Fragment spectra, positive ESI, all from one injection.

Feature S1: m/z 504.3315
70.0656 10 C4H8N+
73.0288 14 C3H5O2+
81.0701 17 C6H9+
84.0809 12 C5H10N+
89.0597 48
93.0701 14 C7H9+
95.0853 19 C7H11+
105.0697 13 C8H9+
107.0857 12 C8H11+
109.1013 13 C8H13+
116.0708 21 C5H10NO2+
119.0858 11 C9H11+
121.1010 9 C9H13+
130.0863 42 C6H12NO2+
131.0856 6 C10H11+
133.0860 23
133.1013 11
145.1013 13 C11H13+
147.1171 20 C11H15+
159.1170 10 C12H15+
161.1330 13 C12H17+
187.1481 10 C14H19+
201.1639 10 C15H21+
219.1384 6 C14H19O2+
247.1693 19 C16H23O2+
277.0054 11
381.1395 28
399.1517 83
417.1606 57
435.1719 12
442.2395 11
444.3128 30 C27H42NO4+ (C2H4O2 lost)
460.2526 12
468.3099 11 C29H42NO4+ (2 H2O lost)
486.3221 6 C29H44NO5+ (H2O lost)
504.3311 100 C29H46NO6+ (precursor)
What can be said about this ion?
Tentative composition C29H46NO6+. Confidence 0.59. It comes off at 5.2 min.
Chance of each structure for C29H42O6 [M+NH4]+: CC(=O)OC1OC(=O)C2=CCC3C4(C)CCC5C(C)(C)CCCC5(C)C4CC(OC(C)=O)C3(C)C21: 13% | other: 87%

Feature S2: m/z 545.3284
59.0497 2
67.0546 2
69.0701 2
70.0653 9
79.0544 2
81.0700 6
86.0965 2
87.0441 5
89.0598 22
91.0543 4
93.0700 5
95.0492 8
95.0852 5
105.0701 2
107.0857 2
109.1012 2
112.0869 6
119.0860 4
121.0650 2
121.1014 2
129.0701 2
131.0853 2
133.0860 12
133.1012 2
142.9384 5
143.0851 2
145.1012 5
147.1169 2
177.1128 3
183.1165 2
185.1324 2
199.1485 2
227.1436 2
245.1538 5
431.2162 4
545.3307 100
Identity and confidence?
Small ions: 147.1169 C11H15+, 145.1012 C11H13+, 143.0851 C11H11+, 131.0853 C10H11+, 129.0701 C10H9+, 121.1014 C9H13+, 121.0650 C8H9O+, 119.0860 C9H11+, 112.0869 C5H10N3+, 109.1012 C8H13+, 107.0857 C8H11+, 105.0701 C8H9+, 95.0852 C7H11+, 95.0492 C6H7O+, 93.0700 C7H9+, 91.0543 C7H7+, 89.0598 C4H9O2+, 87.0441 C4H7O2+, 86.0965 C5H12N+, 81.0700 C6H9+, 79.0544 C6H7+, 70.0653 C4H8N+, 69.0701 C5H9+, 67.0546 C5H7+, 59.0497 C3H7O+. Commonly read as 91.0543 (benzyl or tropylium), 89.0598 (polyethylene glycol unit), 70.0653 (proline immonium), though other structures fit. Formula candidates: C24H45N6O8+ (score 0.22, explains 95%). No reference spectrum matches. It comes off at 5.1 min.

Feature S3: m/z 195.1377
55.0548 5 C4H7+
56.9653 8
57.0704 75 C4H9+
59.0496 9 C3H7O+
67.0546 12 C5H7+
69.0702 6 C5H9+
81.0701 10 C6H9+
83.0856 9 C6H11+
89.0598 72
93.0700 20 C7H9+
95.0856 42 C7H11+
98.0599 7
107.0702 5
107.0856 18 C8H11+ (C4H8O2 lost)
109.1012 100 C8H13+ (C4H6O2 lost)
111.0805 46 C7H11O+ (C5H8O lost)
113.9637 17
119.0855 6 C9H11+ (C3H8O2 lost)
121.1012 11 C9H13+ (C3H6O2 lost)
123.1170 12 C9H15+ (C3H4O2 lost)
125.0961 31 C8H13O+ (C4H6O lost)
131.0629 11
131.9741 8
133.0859 14
133.1011 5
135.0441 13
135.1167 14 C10H15+ (C2H4O2 lost)
136.0755 6
139.0754 31 C8H11O2+ (C4H8 lost)
149.1326 57 C11H17+ (CH2O2 lost)
150.0915 5
151.1480 17 C11H19+ (CO2 lost)
153.0910 9 C9H13O2+ (C3H6 lost)
167.1430 44 C11H19O+ (CO lost)
177.1266 6 C12H17O+ (H2O lost)
195.1353 18
What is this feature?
Likely formula C12H18O2 ([M+H]+, ion C12H19O2+). Confidence 0.88. It comes off at 5.1 min.

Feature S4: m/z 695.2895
67.0546 54 C5H7+
71.0493 21 C4H7O+
79.0545 40 C6H7+
81.0336 18 C5H5O+
81.0700 30 C6H9+
87.0439 28 C4H7O2+
89.0597 70 C4H9O2+
91.0542 52 C7H7+
93.0698 34 C7H9+
95.0491 32 C6H7O+
95.0854 18 C7H11+
105.0700 39 C8H9+
109.0646 17 C7H9O+
117.0699 51 C9H9+
119.0853 24 C9H11+
129.0700 47 C10H9+
131.0855 74 C10H11+
133.0858 45
133.1010 17
141.0701 43 C11H9+
143.0856 28 C11H11+
145.1008 21 C11H13+
155.0857 34 C12H11+
167.0854 31 C13H11+
169.1012 87 C13H13+
170.1082 22 C13H14+•
177.1119 19 C8H17O4+
183.1169 20 C14H15+
195.1163 30 C15H15+
253.1584 100 C18H21O+
335.1617 19 C20H24NaO3+
395.1828 20 C22H28NaO5+
455.2029 20 C24H32NaO7+
575.2461 17
635.2668 28 C30H44NaO13+ (C2H4O2 lost)
695.2902 77 C32H48NaO15+ (precursor)
Which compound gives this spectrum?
Tentative composition C32H48NaO15+. Another ion of the same compound would help confirm this. Confidence 0.64. It comes off at 5.2 min.

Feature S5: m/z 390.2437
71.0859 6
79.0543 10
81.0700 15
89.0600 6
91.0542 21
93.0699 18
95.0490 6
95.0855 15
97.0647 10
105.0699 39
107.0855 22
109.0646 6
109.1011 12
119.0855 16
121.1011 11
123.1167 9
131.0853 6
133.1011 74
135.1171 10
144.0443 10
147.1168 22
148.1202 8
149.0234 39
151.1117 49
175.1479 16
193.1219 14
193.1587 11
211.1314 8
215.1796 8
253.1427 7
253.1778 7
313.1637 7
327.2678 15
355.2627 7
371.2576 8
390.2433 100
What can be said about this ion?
Small ions: 147.1168 C11H15+, 135.1171 C10H15+, 131.0853 C10H11+, 123.1167 C9H15+, 121.1011 C9H13+, 119.0855 C9H11+, 109.1011 C8H13+, 107.0855 C8H11+, 105.0699 C8H9+, 95.0855 C7H11+, 93.0699 C7H9+, 91.0542 C7H7+, 89.0600 C4H9O2+, 81.0700 C6H9+, 79.0543 C6H7+, 71.0859 C5H11+. Commonly read as 91.0542 (benzyl or tropylium), though other structures fit. No formula scored well. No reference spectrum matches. It comes off at 5.1 min.

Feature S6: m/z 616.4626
57.0340 8 C3H5O+
59.0496 100 C3H7O+
117.0910 39 C6H13O2+
175.1329 14 C9H19O3+
What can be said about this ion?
Likely PPG (10), CC(O)COC(C)COC(C)COC(C)COC(C)COC(C)COC(C)COC(C)COC(C)COC(C)CO (C30H62O11, [M+NH4]+). Confidence 0.81. It comes off at 5.2 min.
Chance of each structure for C30H62O11 [M+NH4]+: PPG (10), CC(O)COC(C)COC(C)COC(C)COC(C)COC(C)COC(C)COC(C)COC(C)COC(C)CO: 81% | CC(O)COC(C)COC(C)COC(C)COC(C)COCC(C)OCC(C)OCC(C)OCC(C)OCC(C)O: 6% | other: 13%

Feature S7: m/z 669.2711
67.0546 20 C5H7+
70.0657 7
71.0495 7 C4H7O+
73.0287 10 C3H5O2+
79.0544 17 C6H7+
81.0699 29 C6H9+
83.0492 17 C5H7O+
87.0441 38 C4H7O2+
89.0598 100 C4H9O2+
91.0543 22 C7H7+
93.0699 21 C7H9+
95.0492 24 C6H7O+
95.0856 8 C7H11+
105.0698 27 C8H9+
107.0854 19 C8H11+
117.0700 17 C9H9+
119.0852 13 C9H11+
124.0805 7
129.0699 30 C10H9+
131.0856 25 C10H11+
133.0859 53
133.1014 8
143.0856 23 C11H11+
145.1012 16 C11H13+
147.0805 16 C10H11O+
157.1013 21 C12H13+
169.1012 28 C13H13+
171.1173 9 C13H15+
185.1328 21 C14H17+
227.1431 24 C16H19O+
429.1877 8 C22H30NaO7+
447.3446 8
489.2101 23 C24H34NaO9+
549.2289 26 C26H38NaO11+
609.2507 32 C28H42NaO13+ (C2H4O2 lost)
669.2671 48 C30H46NaO15+ (precursor)
Annotation?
Tentative composition C30H46NaO15+. Another ion of the same compound would help confirm this. Confidence 0.64. It comes off at 5.1 min.

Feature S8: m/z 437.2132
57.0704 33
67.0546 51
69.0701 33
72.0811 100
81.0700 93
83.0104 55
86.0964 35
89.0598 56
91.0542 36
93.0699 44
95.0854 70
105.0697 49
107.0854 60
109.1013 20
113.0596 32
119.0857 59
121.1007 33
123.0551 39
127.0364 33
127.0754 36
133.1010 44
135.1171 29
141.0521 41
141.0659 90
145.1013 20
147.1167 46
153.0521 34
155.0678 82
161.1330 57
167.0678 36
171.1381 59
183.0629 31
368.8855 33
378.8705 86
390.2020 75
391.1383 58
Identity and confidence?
Small ions: 171.1381 C10H19O2+, 161.1330 C12H17+, 147.1167 C11H15+, 145.1013 C11H13+, 141.0659 C6H9N2O2+, 135.1171 C10H15+, 127.0754 C7H11O2+, 121.1007 C9H13+, 119.0857 C9H11+, 109.1013 C8H13+, 107.0854 C8H11+, 105.0697 C8H9+, 95.0854 C7H11+, 93.0699 C7H9+, 91.0542 C7H7+, 89.0598 C4H9O2+, 86.0964 C5H12N+, 81.0700 C6H9+, 72.0811 C4H10N+, 69.0701 C5H9+, 67.0546 C5H7+, 57.0704 C4H9+. Commonly read as 91.0542 (benzyl or tropylium), 89.0598 (polyethylene glycol unit), 86.0964 (leucine or isoleucine immonium), though other structures fit. No formula scored well. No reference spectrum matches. It comes off at 5.1 min.

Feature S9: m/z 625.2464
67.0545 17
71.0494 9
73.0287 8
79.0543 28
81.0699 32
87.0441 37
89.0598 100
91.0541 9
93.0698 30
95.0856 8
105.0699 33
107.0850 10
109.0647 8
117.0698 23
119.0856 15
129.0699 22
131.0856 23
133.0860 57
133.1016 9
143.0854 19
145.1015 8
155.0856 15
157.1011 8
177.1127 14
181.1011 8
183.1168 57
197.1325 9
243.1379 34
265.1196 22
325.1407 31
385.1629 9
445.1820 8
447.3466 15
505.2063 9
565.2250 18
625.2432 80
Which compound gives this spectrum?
Mass differences fit C2H4O2 to 565.2250. Small ions: 157.1011 C12H13+, 155.0856 C12H11+, 145.1015 C11H13+, 143.0854 C11H11+, 131.0856 C10H11+, 129.0699 C10H9+, 119.0856 C9H11+, 117.0698 C9H9+, 107.0850 C8H11+, 105.0699 C8H9+, 95.0856 C7H11+, 93.0698 C7H9+, 91.0541 C7H7+, 89.0598 C4H9O2+, 87.0441 C4H7O2+, 81.0699 C6H9+, 79.0543 C6H7+, 73.0287 C3H5O2+, 71.0494 C4H7O+, 67.0545 C5H7+. Commonly read as 89.0598 (polyethylene glycol unit), though other structures fit. Formula candidates: C28H42NaO14+ (score 0.26, explains 96%). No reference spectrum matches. It comes off at 5.1 min.

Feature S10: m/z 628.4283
71.0495 5 C4H7O+
89.0598 24 C4H9O2+
95.0856 4 C7H11+
133.0860 13
177.1122 4 C8H17O4+
241.1799 100 C14H25O3+
242.1830 7
Best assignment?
Likely formula C30H58O12 ([M+NH4]+, ion C30H62NO12+). Confidence 0.85. It comes off at 5.1 min.

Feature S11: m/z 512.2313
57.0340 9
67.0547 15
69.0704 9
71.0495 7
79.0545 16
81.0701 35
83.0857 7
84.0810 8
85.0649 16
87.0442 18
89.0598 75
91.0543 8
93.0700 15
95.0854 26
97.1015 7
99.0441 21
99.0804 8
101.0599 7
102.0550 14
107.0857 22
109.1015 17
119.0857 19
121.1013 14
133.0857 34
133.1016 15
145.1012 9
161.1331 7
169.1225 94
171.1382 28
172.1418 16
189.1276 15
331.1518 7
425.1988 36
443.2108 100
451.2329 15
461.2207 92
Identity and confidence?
Formula candidates: C25H38NO8S+ (score 0.58, explains 96%). Under C25H38NO8S+: fragment formulas: 451.2329 C24H35O8+, 443.2108 C22H35O7S+, 425.1988 C22H33O6S+, 331.1518 C23H23S+, 189.1276 C13H17O+, 171.1382 C10H19O2+, 169.1225 C10H17O2+, 161.1331 C12H17+, 145.1012 C11H13+, 121.1013 C9H13+, 119.0857 C9H11+, 109.1015 C8H13+, 107.0857 C8H11+, 101.0599 C5H9O2+, 99.0804 C6H11O+, 99.0441 C5H7O2+, 97.1015 C7H13+, 95.0854 C7H11+, 93.0700 C7H9+, 91.0543 C7H7+, 89.0598 C4H9O2+, 87.0442 C4H7O2+, 85.0649 C5H9O+, 83.0857 C6H11+, 81.0701 C6H9+, 79.0545 C6H7+, 71.0495 C4H7O+, 69.0704 C5H9+, 67.0547 C5H7+, 57.0340 C3H5O+. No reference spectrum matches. It comes off at 5.1 min.

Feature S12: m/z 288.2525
56.0499 4 C3H6N+
57.0703 6 C4H9+
71.0858 3 C5H11+
74.0603 16 C3H8NO+
87.0441 2 C4H7O2+
88.0757 44 C4H10NO+
102.0549 4 C4H8NO2+
120.0655 8 C4H10NO3+
242.2478 36 C15H32NO+ (CH2O2 lost)
243.2508 2
270.2423 5 C16H32NO2+ (H2O lost)
288.2528 100 C16H34NO3+ (precursor)
What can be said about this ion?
Likely formula C16H33NO3 ([M+H]+, ion C16H34NO3+). Likely class: Carboxylic acids and derivatives. Confidence 0.96. It comes off at 5.1 min.
Chance of each structure for C16H33NO3 [M+H]+: 2-[dodecyl(2-hydroxyethyl)amino]acetic acid, CCCCCCCCCCCCN(CCO)CC(=O)O: 25% | other: 75%

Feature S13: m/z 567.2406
67.0545 13 C5H7+
71.0495 9 C4H7O+
73.0286 11 C3H5O2+
79.0544 12 C6H7+
81.0701 18 C6H9+
87.0441 15 C4H7O2+
89.0598 64 C4H9O2+
93.0702 19 C7H9+
95.0855 17 C7H11+
105.0700 12 C8H9+
107.0857 12 C8H11+
117.0696 12 C9H9+
119.0856 19 C9H11+
129.0700 9 C10H9+
131.0861 24 C10H11+
133.0859 31
133.1011 9
143.0856 13 C11H11+
145.1011 35 C11H13+
147.1168 14 C11H15+
157.1015 14 C12H13+
161.1326 10 C12H17+
177.1125 9 C8H17O4+
183.1175 9 C14H15+
185.1325 29 C14H17+
199.1485 9 C15H19+
227.1440 8 C16H19O+
241.1799 53 C14H25O3+
245.1534 33 C16H21O2+
263.1631 10
267.1354 14 C16H20NaO2+
327.1570 21 C18H24NaO4+
387.1767 25 C20H28NaO6+
447.1990 26
507.2198 49 C24H36NaO10+ (C2H4O2 lost)
567.2401 100 C26H40NaO12+ (precursor)
What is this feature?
Tentative composition C26H40NaO12+. Confidence 0.59. It comes off at 5.1 min.

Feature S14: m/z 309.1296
67.0545 3 C5H7+
69.0701 2 C5H9+
79.0543 3 C6H7+
81.0700 5 C6H9+
83.0492 2 C5H7O+
83.0857 1 C6H11+
93.0698 9 C7H9+
95.0855 4 C7H11+
97.1011 1 C7H13+
98.9841 1
105.0698 2 C8H9+
107.0854 11 C8H11+
109.1011 1 C8H13+
121.1011 11 C9H13+
123.0804 7 C8H11O+
125.0961 4 C8H13O+
131.0855 2 C10H11+
136.0393 2
139.0517 1
139.1117 3 C9H15O+
149.0961 11 C10H13O+
167.1065 5 C10H15O2+
167.1429 1 C11H19O+
189.0888 2 C10H14NaO2+
202.1039 1
227.1279 5 C12H19O4+ (C2H3NaO2 lost)
249.1095 28 C12H18NaO4+ (C2H4O2 lost)
249.1456 2
250.1129 2
268.9215 2
286.9316 7
309.1303 100 C14H22NaO6+ (precursor)
Best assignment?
Likely formula C14H22O6 ([M+Na]+, ion C14H22NaO6+). Confidence 0.72. It comes off at 5.1 min.

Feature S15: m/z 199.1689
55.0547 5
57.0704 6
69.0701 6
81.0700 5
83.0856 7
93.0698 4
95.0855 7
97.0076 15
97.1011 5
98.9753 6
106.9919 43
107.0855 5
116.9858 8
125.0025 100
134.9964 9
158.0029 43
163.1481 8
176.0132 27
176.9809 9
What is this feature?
Ion formula C12H23O2+; adduct and structure open. This scan alone may not settle the call. Some main peaks are unassigned, so the spectrum may be mixed. It comes off at 5.2 min.

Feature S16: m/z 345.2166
89.0597 18
107.0857 4 C8H11+
133.0859 10
146.0601 23 C9H8NO+
147.0552 26 C8H7N2O+
161.0713 6 C9H9N2O+
162.0550 4 C9H8NO2+
172.0395 6 C10H6NO2+
205.0607 7 C10H9N2O3+
206.0687 12 C10H10N2O3+•
207.0762 7 C10H11N2O3+
216.0655 4 C12H10NO3+
219.0764 16 C11H11N2O3+
284.2005 30 C19H26NO+ (CH3NO2 lost)
285.1957 100 C18H25N2O+ (C2H4O2 lost)
286.1992 9
327.2032 6
345.2171 98 C20H29N2O3+ (precursor)
What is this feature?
Likely formula C20H28N2O3 ([M+H]+, ion C20H29N2O3+). Confidence 0.85. It comes off at 5.2 min.

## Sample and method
Sample origin: Homo sapiens
Instrument: Q Exactive
Study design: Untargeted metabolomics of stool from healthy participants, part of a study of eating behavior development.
Extract: ethanol-water (9:1)
Method: C18 RP-UHPLC, Q Exactive, positive mode
Clinical group: healthy
Material: stool
Study: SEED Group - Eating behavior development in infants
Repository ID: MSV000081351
